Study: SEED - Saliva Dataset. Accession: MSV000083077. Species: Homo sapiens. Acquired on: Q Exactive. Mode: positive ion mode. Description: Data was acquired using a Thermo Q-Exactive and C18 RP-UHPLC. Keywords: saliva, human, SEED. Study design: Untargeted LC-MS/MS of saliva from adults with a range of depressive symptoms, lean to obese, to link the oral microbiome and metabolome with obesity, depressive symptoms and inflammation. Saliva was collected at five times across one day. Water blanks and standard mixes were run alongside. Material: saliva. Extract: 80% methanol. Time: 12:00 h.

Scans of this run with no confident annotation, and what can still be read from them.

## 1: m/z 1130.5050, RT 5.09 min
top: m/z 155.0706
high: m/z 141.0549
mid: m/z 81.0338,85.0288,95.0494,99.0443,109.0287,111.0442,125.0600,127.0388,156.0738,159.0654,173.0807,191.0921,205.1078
Tentative composition C46H84NO30+. Another ion of the same compound would help confirm this. Estimated probability 0.90.
Annotated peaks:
- 205.1078 C9H17O5+
- 191.0921 C8H15O5+
- 173.0807 C8H13O4+
- 159.0654 C7H11O4+
- 155.0706 C8H11O3+
- 141.0549 C7H9O3+
- 127.0388 C6H7O3+
- 125.0600 C7H9O2+
- 111.0442 C6H7O2+
- 109.0287 C6H5O2+
- 99.0443 C5H7O2+
- 95.0494 C6H7O+
- 85.0288 C4H5O2+
- 81.0338 C5H5O+

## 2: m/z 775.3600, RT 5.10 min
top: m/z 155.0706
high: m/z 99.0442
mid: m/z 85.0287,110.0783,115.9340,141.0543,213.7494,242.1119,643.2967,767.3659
Small ions: 155.0706 C8H11O3+, 99.0442 C5H7O2+, 85.0287 C4H5O2+.

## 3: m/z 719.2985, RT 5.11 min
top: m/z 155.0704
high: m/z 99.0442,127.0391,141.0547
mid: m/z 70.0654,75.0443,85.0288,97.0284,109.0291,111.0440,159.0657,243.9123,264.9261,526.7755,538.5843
Tentative formulas, best first: C30H47N4O16+ (83% of fragment height). Small ions: 155.0704 C8H11O3+, 141.0547 C7H9O3+, 127.0391 C6H7O3+, 111.0440 C6H7O2+, 109.0291 C6H5O2+, 99.0442 C5H7O2+, 97.0284 C5H5O2+, 85.0288 C4H5O2+, 75.0443 C3H7O2+, 70.0654 C4H8N+.
